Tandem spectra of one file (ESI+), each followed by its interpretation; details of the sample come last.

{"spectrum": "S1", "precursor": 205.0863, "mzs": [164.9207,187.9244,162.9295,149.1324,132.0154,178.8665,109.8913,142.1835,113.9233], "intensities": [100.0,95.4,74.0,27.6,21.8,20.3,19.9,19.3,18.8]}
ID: Likely inorganic or metal-containing ion. Observed at 36.7 min.

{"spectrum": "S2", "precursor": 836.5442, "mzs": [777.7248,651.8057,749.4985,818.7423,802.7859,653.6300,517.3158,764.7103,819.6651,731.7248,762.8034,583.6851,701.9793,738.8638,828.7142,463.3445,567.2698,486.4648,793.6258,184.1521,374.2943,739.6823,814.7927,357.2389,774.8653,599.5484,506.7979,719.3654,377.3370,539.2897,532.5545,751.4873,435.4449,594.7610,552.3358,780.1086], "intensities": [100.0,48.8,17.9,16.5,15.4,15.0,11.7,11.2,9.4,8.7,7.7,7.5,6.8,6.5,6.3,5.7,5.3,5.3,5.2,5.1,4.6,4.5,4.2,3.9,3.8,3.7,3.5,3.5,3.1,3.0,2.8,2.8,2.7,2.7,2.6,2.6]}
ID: Tentative composition C46H79NO10P+. Much of the strong signal is not assigned to this ion. Observed at 37.6 min.

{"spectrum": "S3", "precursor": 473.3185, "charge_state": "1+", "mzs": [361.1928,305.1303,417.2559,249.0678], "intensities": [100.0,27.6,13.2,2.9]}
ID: Likely formula C29H45O3P ([M+H]+, ion C29H46O3P+). Observed at 37.7 min.
Peaks: m/z 305.1303 C17H22O3P+ | m/z 361.1928 C21H30O3P+ | m/z 417.2559 C25H38O3P+
Possible structures for C29H45O3P [M+H]+ (probability): bis(2,4-ditert-butylphenyl) methyl phosphite, COP(Oc1ccc(C(C)(C)C)cc1C(C)(C)C)Oc1ccc(C(C)(C)C)cc1C(C)(C)C (30%) | CC(C)(C)c1ccc(OP(C)(=O)Oc2ccc(C(C)(C)C)cc2C(C)(C)C)c(C(C)(C)C)c1 (16%) | something else (54%)

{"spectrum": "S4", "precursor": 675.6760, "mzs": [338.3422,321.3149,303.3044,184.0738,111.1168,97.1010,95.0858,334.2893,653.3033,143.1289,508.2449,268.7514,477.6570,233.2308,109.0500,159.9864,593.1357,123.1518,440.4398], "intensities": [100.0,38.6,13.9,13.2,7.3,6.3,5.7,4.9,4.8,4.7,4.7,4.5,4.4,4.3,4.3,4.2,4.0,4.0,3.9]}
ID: Probably FA 22:1 amide, C22H43NO, as [2M+H]+. Another ion of the same compound would help confirm this. Observed at 38.6 min.
Peaks: m/z 95.0858 C7H11+ | m/z 97.1010 C7H13+ | m/z 111.1168 C8H15+ | m/z 303.3044 C22H39+ | m/z 321.3149 C22H41O+ | m/z 338.3422 C22H44NO+

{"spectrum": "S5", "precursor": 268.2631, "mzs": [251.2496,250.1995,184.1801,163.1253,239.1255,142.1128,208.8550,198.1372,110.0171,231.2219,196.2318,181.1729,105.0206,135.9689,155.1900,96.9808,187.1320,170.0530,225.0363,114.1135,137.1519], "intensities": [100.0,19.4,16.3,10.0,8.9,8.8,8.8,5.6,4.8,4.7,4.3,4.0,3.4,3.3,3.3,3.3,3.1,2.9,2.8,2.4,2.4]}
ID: Composition C17H34NO+; not identified further. A better scan would help confirm this. Much of the strong signal is not assigned to this ion. Observed at 39.1 min.

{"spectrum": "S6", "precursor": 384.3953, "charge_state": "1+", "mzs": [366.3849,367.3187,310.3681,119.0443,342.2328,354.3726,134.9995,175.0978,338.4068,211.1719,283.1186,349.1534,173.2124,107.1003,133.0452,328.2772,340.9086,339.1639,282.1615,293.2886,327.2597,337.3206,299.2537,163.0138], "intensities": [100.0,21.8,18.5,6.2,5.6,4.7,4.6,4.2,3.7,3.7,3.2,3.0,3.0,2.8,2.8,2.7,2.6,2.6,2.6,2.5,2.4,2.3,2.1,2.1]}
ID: Losses from the precursor: H2O to 366.3849. Formula candidates: C23H50N3O+ (score 0.36, explains 24%). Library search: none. Observed at 42.0 min.

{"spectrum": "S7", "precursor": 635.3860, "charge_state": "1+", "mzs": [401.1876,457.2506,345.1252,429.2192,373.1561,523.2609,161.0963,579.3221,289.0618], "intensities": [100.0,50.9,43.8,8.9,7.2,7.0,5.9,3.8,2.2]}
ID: Formula candidates: C39H56O5P+ (score 0.45, explains 100%). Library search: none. Observed at 42.0 min.

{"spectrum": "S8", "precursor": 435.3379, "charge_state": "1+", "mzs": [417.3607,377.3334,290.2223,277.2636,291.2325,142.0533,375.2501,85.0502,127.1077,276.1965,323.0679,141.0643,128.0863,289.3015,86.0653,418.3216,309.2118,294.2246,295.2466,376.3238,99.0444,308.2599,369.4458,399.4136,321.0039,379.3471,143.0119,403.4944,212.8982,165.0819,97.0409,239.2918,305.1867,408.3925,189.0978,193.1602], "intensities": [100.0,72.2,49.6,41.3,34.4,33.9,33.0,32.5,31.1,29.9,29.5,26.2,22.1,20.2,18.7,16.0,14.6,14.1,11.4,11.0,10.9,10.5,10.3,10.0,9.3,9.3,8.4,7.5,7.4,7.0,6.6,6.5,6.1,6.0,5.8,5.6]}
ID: Low-mass fragments fit 99.0444 C5H7O2+. No formula scored well. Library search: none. Observed at 43.2 min.

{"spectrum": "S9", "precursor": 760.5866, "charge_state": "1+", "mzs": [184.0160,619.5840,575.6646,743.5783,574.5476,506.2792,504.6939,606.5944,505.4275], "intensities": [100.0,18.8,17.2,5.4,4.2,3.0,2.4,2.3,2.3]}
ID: Tentative composition C42H83NO8P+. Observed at 43.5 min.
Peaks: m/z 184.0160 C7H7NO3P+

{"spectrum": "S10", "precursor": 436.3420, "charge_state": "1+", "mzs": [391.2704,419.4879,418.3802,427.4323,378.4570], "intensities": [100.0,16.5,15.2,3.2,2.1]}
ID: Tentative composition C26H46NO4+. Observed at 44.2 min.

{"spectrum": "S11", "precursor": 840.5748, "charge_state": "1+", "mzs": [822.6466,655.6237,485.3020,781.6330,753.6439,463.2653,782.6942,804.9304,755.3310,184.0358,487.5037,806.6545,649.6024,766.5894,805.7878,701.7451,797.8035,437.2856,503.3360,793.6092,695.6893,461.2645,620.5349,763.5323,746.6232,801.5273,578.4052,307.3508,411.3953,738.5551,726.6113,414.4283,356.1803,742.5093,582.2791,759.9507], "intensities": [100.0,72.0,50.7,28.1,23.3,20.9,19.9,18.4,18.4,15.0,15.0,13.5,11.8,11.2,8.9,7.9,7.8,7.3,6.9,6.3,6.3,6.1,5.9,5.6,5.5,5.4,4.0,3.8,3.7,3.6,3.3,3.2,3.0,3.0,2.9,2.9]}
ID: Tentative composition C46H83NO10P+. Much of the strong signal is not assigned to this ion. Observed at 44.3 min.

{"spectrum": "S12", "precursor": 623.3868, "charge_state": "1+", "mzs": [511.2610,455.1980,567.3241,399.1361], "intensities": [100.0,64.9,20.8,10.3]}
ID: Losses from the precursor: C4H8 to 567.3241. Formula candidates: C38H56O5P+ (score 0.16, explains 96%). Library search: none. Observed at 44.4 min.

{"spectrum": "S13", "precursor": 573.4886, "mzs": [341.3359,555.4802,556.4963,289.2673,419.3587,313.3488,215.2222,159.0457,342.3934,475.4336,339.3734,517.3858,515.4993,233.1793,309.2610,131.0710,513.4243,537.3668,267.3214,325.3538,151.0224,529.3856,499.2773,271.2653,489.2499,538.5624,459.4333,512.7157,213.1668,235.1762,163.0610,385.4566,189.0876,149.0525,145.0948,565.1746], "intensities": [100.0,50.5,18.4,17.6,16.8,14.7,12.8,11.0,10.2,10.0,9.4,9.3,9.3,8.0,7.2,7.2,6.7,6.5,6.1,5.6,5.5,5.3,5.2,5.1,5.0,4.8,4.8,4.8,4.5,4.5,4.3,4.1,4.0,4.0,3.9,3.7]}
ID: Tentative composition C37H65O4+. A better scan would help confirm this. Much of the strong signal is not assigned to this ion. Observed at 44.5 min.

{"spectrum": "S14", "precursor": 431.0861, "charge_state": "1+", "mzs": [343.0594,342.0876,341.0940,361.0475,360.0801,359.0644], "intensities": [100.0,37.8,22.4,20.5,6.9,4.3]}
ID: Formula candidates: C19H21NaO8P+ (score 0.38, explains 96%); C20H21ClNaO7+ (score 0.17, explains 88%). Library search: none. Observed at 50.9 min.

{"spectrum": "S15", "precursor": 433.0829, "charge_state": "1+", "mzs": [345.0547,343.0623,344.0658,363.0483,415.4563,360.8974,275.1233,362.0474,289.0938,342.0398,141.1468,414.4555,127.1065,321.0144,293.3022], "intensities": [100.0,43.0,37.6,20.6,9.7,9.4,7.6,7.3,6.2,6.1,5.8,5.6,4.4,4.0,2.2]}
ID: Formula candidates: C21H18N2NaO5S+ (score 0.59, explains 56%). If C21H18N2NaO5S+: peaks explained: 342.0398 C15H13NNaO5S+, 289.0938 C16H14N2NaO2+. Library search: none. Observed at 51.1 min.

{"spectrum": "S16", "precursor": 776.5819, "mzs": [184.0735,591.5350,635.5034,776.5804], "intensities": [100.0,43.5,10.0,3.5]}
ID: Probably PC 34:1;O, C42H82NO9P, as [M+H]+. Observed at 52.6 min.
Peaks: m/z 184.0735 C5H15NO4P+ | m/z 591.5350 C38H71O4+ | m/z 635.5034 C35H72O7P+ | m/z 776.5804 C42H83NO9P+ precursor

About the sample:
Source: Homo sapiens
Mass spectrometer: LTQ Orbitrap Velos
Sample metadata: treatment: mock infection (no virus); material: primary lung fibroblasts; method: lipidomics LC-MS/MS, positive mode, HSS T3, LTQ Orbitrap Velos; time: 24 h
Study: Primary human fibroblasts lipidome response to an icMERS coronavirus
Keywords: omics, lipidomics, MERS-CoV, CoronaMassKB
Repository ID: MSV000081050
